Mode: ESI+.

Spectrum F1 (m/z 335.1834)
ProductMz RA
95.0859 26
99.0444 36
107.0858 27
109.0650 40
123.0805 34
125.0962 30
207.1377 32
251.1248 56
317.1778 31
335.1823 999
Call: Ion formula probably C17H28NaO5+. This scan alone may not settle the call. Elutes at 2.8 min.
Assigned peaks: 95.0859 = C7H11+; 99.0444 = C5H7O2+; 107.0858 = C8H11+; 109.0650 = C7H9O+; 207.1377 = C13H19O2+; 251.1248 = C12H20NaO4+; 335.1823 = precursor

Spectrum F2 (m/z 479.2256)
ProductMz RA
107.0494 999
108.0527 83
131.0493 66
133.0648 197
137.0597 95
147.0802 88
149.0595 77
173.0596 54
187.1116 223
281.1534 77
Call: Tentatively OCC1OC(OC(CCc2ccc(O)cc2)CC(O)CCc2ccc(O)cc2)C(O)C(O)C1O or a related isomer (C25H34O9, [M+H]+). Elutes at 2.8 min.
Assigned peaks: 107.0494 = C7H7O+; 131.0493 = C9H7O+; 133.0648 = C9H9O+; 137.0597 = C8H9O2+; 147.0802 = C10H11O+; 149.0595 = C9H9O2+; 173.0596 = C11H9O2+; 187.1116 = C13H15O+; 281.1534 = C19H21O2+
Structure candidates for C25H34O9 [M+H]+, most likely first: OCC1OC(OC(CCc2ccc(O)cc2)CC(O)CCc2ccc(O)cc2)C(O)C(O)C1O 19%; other 81%

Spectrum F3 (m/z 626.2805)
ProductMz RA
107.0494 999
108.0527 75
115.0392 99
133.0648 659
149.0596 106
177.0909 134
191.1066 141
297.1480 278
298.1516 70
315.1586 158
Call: Tentatively O=C(CCc1ccc(O)cc1)CC(CCc1ccc(O)cc1)OC1OCC(O)C(OC2OC(CO)C(O)C(O)C2O)C1O or a related isomer (C30H40O13, [M+NH4]+). Elutes at 2.8 min.
Assigned peaks: 107.0494 = C7H7O+; 115.0392 = C5H7O3+; 133.0648 = C9H9O+; 149.0596 = C9H9O2+; 177.0909 = C11H13O2+; 191.1066 = C12H15O2+; 297.1480 = C19H21O3+; 315.1586 = C19H23O4+
Structure candidates for C30H40O13 [M+NH4]+, most likely first: O=C(CCc1ccc(O)cc1)CC(CCc1ccc(O)cc1)OC1OC(CO)C(O)C(O)C1OC1OCC(O)(CO)C1O 5%; O=C(CCc1ccc(O)cc1)CC(CCc1ccc(O)cc1)OC1OC(COC2OC(CO)C(O)C2O)C(O)C(O)C1O 4%; O=C(CCc1ccc(O)cc1)CC(CCc1ccc(O)cc1)OC1OC(COC2OCC(O)(CO)C2O)C(O)C(O)C1O 4%; O=C(CCc1ccc(O)cc1)CC(CCc1ccc(O)cc1)OC1OCC(O)C(OC2OC(CO)C(O)C(O)C2O)C1O 3%; other 84%

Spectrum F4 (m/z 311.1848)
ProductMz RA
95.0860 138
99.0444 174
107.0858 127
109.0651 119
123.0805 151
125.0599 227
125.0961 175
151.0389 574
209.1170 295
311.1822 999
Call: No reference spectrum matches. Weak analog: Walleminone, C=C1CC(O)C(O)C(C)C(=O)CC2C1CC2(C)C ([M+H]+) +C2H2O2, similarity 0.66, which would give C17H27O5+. Tentative formulas, best first: C17H27O5+, score 0.82. If C17H27O5+: assigned ions: 209.1170 C12H17O3+, 151.0389 C8H7O3+, 125.0599 C7H9O2+, 109.0651 C7H9O+, 107.0858 C8H11+, 99.0444 C5H7O2+, 95.0860 C7H11+. Elutes at 2.8 min.

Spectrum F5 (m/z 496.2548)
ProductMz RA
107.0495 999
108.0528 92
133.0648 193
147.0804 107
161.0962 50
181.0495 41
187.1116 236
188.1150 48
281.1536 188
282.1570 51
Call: Tentatively OCC1OC(OC(CCc2ccc(O)cc2)CC(O)CCc2ccc(O)cc2)C(O)C(O)C1O or a related isomer (C25H34O9, [M+NH4]+). Elutes at 2.8 min.
Assigned peaks: 107.0495 = C7H7O+; 133.0648 = C9H9O+; 147.0804 = C10H11O+; 161.0962 = C11H13O+; 181.0495 = C9H9O4+; 187.1116 = C13H15O+
Structure candidates for C25H34O9 [M+NH4]+, most likely first: OCC1OC(OC(CCc2ccc(O)cc2)CC(O)CCc2ccc(O)cc2)C(O)C(O)C1O 52%; OCC1OC(OC(CCc2ccc(O)cc2)C(O)CCCc2ccc(O)cc2)C(O)C(O)C1O 6%; other 42%

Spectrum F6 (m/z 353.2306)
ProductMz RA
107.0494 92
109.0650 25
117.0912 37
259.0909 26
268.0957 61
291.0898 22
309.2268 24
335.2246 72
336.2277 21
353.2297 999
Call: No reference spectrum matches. No confident formula. Fragments with one fitting formula: 117.0912 C6H13O2+, 109.0650 C7H9O+, 107.0494 C7H7O+. Elutes at 2.8 min.

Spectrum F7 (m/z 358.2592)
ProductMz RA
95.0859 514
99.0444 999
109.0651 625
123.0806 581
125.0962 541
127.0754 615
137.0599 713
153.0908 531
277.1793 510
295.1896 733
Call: Ion formula probably C19H36NO5+. This scan alone may not settle the call. Elutes at 2.9 min.
Assigned peaks: 95.0859 = C7H11+; 99.0444 = C5H7O2+; 109.0651 = C7H9O+; 127.0754 = C7H11O2+; 137.0599 = C8H9O2+; 153.0908 = C9H13O2+; 277.1793 = C17H25O3+; 295.1896 = C17H27O4+

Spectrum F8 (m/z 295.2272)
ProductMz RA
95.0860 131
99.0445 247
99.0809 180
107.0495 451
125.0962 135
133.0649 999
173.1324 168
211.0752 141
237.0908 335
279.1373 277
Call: Likely formula C18H30O3 ([M+H]+, ion C18H31O3+). Elutes at 2.9 min.
Assigned peaks: 95.0860 = C7H11+; 99.0445 = C5H7O2+; 99.0809 = C6H11O+; 107.0495 = C7H7O+; 133.0649 = C9H9O+

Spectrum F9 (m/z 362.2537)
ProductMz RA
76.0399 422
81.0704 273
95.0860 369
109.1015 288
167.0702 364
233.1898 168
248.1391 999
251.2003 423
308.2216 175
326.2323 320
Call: Likely formula C18H35NO6 ([M+H]+, ion C18H36NO6+). Class: Carboxylic acids and derivatives. This scan alone may not settle the call. Elutes at 2.9 min.
Assigned peaks: 76.0399 = C2H6NO2+; 81.0704 = C6H9+; 95.0860 = C7H11+; 109.1015 = C8H13+; 167.0702 = C9H11O3+; 233.1898 = C16H25O+; 251.2003 = C16H27O2+; 308.2216 = C18H30NO3+; 326.2323 = C18H32NO4+
Structure candidates for C18H35NO6 [M+H]+, most likely first: O=C(O)CNC(=O)CCCCCCCC(O)C(O)CCCCCCO (in silico) 16%; other 84%

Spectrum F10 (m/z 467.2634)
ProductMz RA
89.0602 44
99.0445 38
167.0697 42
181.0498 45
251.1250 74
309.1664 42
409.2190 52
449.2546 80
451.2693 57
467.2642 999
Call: Likely formula C23H40O8 ([M+Na]+, ion C23H40NaO8+). This scan alone may not settle the call. Elutes at 2.9 min.
Assigned peaks: 89.0602 = C4H9O2+; 99.0445 = C5H7O2+; 167.0697 = C9H11O3+; 181.0498 = C9H9O4+; 251.1250 = C12H20NaO4+; 309.1664 = C15H26NaO5+; 409.2190 = C20H34NaO7+; 467.2642 = precursor

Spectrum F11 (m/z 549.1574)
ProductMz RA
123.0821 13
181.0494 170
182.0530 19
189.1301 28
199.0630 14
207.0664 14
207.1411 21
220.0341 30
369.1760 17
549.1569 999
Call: Likely formula C24H30O13 ([M+Na]+, ion C24H30NaO13+). This scan alone may not settle the call. Elutes at 2.9 min.
Assigned peaks: 181.0494 = C9H9O4+; 220.0341 = C9H9NaO5+•; 549.1569 = precursor

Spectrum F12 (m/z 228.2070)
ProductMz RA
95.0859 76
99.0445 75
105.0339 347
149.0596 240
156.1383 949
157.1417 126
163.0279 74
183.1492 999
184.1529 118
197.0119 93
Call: Ion formula probably C12H26N3O+. This scan alone may not settle the call. Elutes at 2.9 min.
Assigned peaks: 95.0859 = C7H11+; 105.0339 = C7H5O+; 156.1383 = C9H18NO+; 183.1492 = C10H19N2O+

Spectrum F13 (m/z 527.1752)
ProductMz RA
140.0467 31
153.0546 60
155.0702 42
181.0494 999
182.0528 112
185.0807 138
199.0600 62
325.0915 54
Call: Tentatively COc1cc(C(=O)OCC2OC(Oc3cc(OC)c(OC)c(OC)c3)C(O)C(O)C2O)cc(OC)c1O or a related isomer (C24H30O13, [M+H]+). Class: Tannins. Elutes at 2.9 min.
Assigned peaks: 153.0546 = C8H9O3+; 155.0702 = C8H11O3+; 181.0494 = C9H9O4+; 185.0807 = C9H13O4+; 199.0600 = C9H11O5+; 325.0915 = C15H17O8+
Structure candidates for C24H30O13 [M+H]+, most likely first: COc1cc(C(=O)OCC2OC(Oc3cc(OC)c(OC)c(OC)c3)C(O)C(O)C2O)cc(OC)c1O 12%; COc1cc(OC)c(OC2OC(COC(=O)c3cc(OC)c(O)c(OC)c3)C(O)C(O)C2O)c(OC)c1 (in silico) 4%; other 84%

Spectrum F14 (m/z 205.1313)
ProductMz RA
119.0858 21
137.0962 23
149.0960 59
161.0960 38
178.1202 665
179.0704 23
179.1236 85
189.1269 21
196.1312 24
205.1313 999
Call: Ion formula probably C10H18N2NaO+. Elutes at 2.9 min.
Assigned peaks: 149.0960 = C10H13O+; 178.1202 = C9H17NNaO+; 205.1313 = precursor

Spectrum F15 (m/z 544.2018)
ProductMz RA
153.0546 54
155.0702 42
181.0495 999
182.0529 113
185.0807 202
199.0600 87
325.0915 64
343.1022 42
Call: Tentatively COc1cc(C(=O)OCC2OC(Oc3cc(OC)c(OC)c(OC)c3)C(O)C(O)C2O)cc(OC)c1O or a related isomer (C24H30O13, [M+NH4]+). Elutes at 2.9 min.
Assigned peaks: 153.0546 = C8H9O3+; 155.0702 = C8H11O3+; 181.0495 = C9H9O4+; 185.0807 = C9H13O4+; 199.0600 = C9H11O5+; 325.0915 = C15H17O8+; 343.1022 = C15H19O9+
Structure candidates for C24H30O13 [M+NH4]+, most likely first: COc1cc(C(=O)OCC2OC(Oc3cc(OC)c(OC)c(OC)c3)C(O)C(O)C2O)cc(OC)c1O 38%; other 62%

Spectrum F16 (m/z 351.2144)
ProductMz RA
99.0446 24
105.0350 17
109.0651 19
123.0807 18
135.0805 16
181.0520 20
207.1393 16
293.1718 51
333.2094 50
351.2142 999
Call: Likely formula C18H32O5 ([M+Na]+, ion C18H32NaO5+). This scan alone may not settle the call. Elutes at 2.9 min.
Assigned peaks: 99.0446 = C5H7O2+; 109.0651 = C7H9O+; 293.1718 = C15H26NaO4+; 351.2142 = precursor

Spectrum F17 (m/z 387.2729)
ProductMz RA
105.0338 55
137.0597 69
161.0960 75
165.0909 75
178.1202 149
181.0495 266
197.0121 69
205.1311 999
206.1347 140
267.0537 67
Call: Ion formula C20H36N4NaO2+; adduct and structure open. This scan alone may not settle the call. Elutes at 3.0 min.
Assigned peaks: 105.0338 = C7H5O+; 137.0597 = C8H9O2+; 161.0960 = C11H13O+; 165.0909 = C10H13O2+; 178.1202 = C9H17NNaO+; 205.1311 = C10H18N2NaO+

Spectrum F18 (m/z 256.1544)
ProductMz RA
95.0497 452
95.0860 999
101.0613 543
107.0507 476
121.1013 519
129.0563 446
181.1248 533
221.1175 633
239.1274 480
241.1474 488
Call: Ion formula probably C13H22NO4+. Elutes at 3.0 min.
Assigned peaks: 95.0497 = C6H7O+; 95.0860 = C7H11+; 221.1175 = C13H17O3+; 239.1274 = C13H19O4+

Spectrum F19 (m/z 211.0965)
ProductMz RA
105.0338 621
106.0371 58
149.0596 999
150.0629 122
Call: Likely 2-(2-Hydroxyethoxy)ethyl benzoate, O=C(OCCOCCO)c1ccccc1 (C11H14O4, [M+H]+). Elutes at 3.0 min.
Assigned peaks: 105.0338 = C7H5O+ benzoyl; 149.0596 = C9H9O2+
Structure candidates for C11H14O4 [M+H]+, most likely first: 2-(2-Hydroxyethoxy)ethyl benzoate, O=C(OCCOCCO)c1ccccc1 76%; other 24%

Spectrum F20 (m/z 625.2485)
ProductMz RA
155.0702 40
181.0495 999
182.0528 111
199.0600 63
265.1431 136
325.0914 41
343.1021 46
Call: Tentatively COc1cc(C(=O)OCC2OC(OC3CC4(C)COC(C)(C3)C4(O)C=CC(C)=CC(=O)O)C(O)C(O)C2O)cc(OC)c1O or a related isomer (C30H40O14, [M+H]+). Elutes at 3.0 min.
Assigned peaks: 155.0702 = C8H11O3+; 181.0495 = C9H9O4+; 199.0600 = C9H11O5+; 265.1431 = C15H21O4+; 325.0914 = C15H17O8+; 343.1021 = C15H19O9+
Structure candidates for C30H40O14 [M+H]+, most likely first: COc1cc(C(=O)OCC2OC(OC3CC4(C)COC(C)(C3)C4(O)C=CC(C)=CC(=O)O)C(O)C(O)C2O)cc(OC)c1O 64%; other 36%

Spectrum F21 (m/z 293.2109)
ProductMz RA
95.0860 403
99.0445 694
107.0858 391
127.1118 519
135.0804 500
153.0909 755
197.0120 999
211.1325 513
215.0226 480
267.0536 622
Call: Ion formula probably C18H29O3+. Elutes at 3.0 min.
Assigned peaks: 95.0860 = C7H11+; 99.0445 = C5H7O2+; 107.0858 = C8H11+; 127.1118 = C8H15O+; 153.0909 = C9H13O2+; 211.1325 = C12H19O3+

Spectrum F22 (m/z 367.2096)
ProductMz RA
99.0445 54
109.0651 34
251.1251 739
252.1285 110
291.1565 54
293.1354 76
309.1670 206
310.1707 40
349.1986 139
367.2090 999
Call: Likely magnesium adduct ion: MgC16H36O5Cl+. Elutes at 3.0 min.

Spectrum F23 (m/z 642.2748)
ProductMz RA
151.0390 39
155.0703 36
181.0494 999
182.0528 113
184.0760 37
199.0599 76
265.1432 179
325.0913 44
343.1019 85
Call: Tentatively COc1cc(C(=O)OCC2OC(OC3CC4(C)COC(C)(C3)C4(O)C=CC(C)=CC(=O)O)C(O)C(O)C2O)cc(OC)c1O or a related isomer (C30H40O14, [M+NH4]+). Elutes at 3.0 min.
Assigned peaks: 181.0494 = C9H9O4+; 199.0599 = C9H11O5+; 265.1432 = C15H21O4+; 325.0913 = C15H17O8+; 343.1019 = C15H19O9+
Structure candidates for C30H40O14 [M+NH4]+, most likely first: COc1cc(C(=O)OCC2OC(OC3CC4(C)COC(C)(C3)C4(O)C=CC(C)=CC(=O)O)C(O)C(O)C2O)cc(OC)c1O 57%; other 43%

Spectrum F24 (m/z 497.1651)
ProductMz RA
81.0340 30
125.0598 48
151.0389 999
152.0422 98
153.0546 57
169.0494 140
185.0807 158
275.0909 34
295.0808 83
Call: Tentatively COc1cc(C(=O)OCC2OC(Oc3cc(OC)c(OC)c(OC)c3)C(O)C(O)C2O)ccc1O or a related isomer (C23H28O12, [M+H]+). Elutes at 3.0 min.
Assigned peaks: 125.0598 = C7H9O2+; 151.0389 = C8H7O3+; 153.0546 = C8H9O3+; 169.0494 = C8H9O4+; 185.0807 = C9H13O4+; 295.0808 = C14H15O7+
Structure candidates for C23H28O12 [M+H]+, most likely first: COc1cc(C(=O)OCC2OC(Oc3cc(OC)c(OC)c(OC)c3)C(O)C(O)C2O)ccc1O 53%; other 47%

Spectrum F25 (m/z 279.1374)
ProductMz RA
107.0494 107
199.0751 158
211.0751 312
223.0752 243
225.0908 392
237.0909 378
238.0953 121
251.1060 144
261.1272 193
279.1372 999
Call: Likely formula C19H18O2 ([M+H]+, ion C19H19O2+). Elutes at 3.0 min.
Assigned peaks: 107.0494 = C7H7O+; 199.0751 = C13H11O2+; 211.0751 = C14H11O2+; 223.0752 = C15H11O2+; 225.0908 = C15H13O2+; 237.0909 = C16H13O2+; 251.1060 = C17H15O2+; 261.1272 = C19H17O+; 279.1372 = precursor
Structure candidates, most likely first: Oc1ccc2cc1Oc1ccc(cc1)CCC=CC=CC2 as [M+H]+ 25%; Oc1ccc2cc1Oc1ccc(cc1)CCC=CC(O)CC2 as [M+H-H2O]+ 4%; other 71%

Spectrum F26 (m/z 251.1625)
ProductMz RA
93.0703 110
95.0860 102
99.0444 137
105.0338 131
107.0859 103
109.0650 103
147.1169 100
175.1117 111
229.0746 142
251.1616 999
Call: Ion formula probably C13H24NaO3+. Elutes at 3.0 min.
Assigned peaks: 93.0703 = C7H9+; 95.0860 = C7H11+; 99.0444 = C5H7O2+; 107.0859 = C8H11+; 109.0650 = C7H9O+; 147.1169 = C11H15+; 251.1616 = precursor

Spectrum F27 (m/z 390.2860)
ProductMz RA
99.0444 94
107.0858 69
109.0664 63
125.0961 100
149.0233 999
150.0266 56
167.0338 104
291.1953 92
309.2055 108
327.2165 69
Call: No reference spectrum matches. No confident formula. Fragments with one fitting formula: 107.0858 C8H11+, 99.0444 C5H7O2+. Elutes at 3.0 min.

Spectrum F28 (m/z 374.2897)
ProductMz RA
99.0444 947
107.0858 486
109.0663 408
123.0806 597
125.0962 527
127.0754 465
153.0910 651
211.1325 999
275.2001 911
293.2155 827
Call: Ion formula probably C20H40NO5+. The call may need more than this one scan. Elutes at 3.0 min.
Assigned peaks: 99.0444 = C5H7O2+; 107.0858 = C8H11+; 127.0754 = C7H11O2+; 153.0910 = C9H13O2+; 275.2001 = C18H27O2+

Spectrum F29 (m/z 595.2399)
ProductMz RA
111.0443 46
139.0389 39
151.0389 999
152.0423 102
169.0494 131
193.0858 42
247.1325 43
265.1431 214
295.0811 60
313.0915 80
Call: Ion formula probably C29H39O13+. Elutes at 3.0 min.
Assigned peaks: 111.0443 = C6H7O2+; 151.0389 = C8H7O3+; 169.0494 = C8H9O4+; 193.0858 = C11H13O3+; 247.1325 = C15H19O3+; 265.1431 = C15H21O4+; 295.0811 = C14H15O7+; 313.0915 = C14H17O8+

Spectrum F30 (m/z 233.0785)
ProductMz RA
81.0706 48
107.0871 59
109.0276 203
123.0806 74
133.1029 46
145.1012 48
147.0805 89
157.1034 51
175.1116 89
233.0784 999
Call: Ion formula probably C11H14NaO4+. This scan alone may not settle the call. Elutes at 3.0 min.

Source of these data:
Listed for the study as a whole: Homo sapiens, environmental samples
Instrument: Orbitrap (Q-Exactive)
Preparation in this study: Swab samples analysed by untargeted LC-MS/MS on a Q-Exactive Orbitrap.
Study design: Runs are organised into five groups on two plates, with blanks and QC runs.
Material: swab
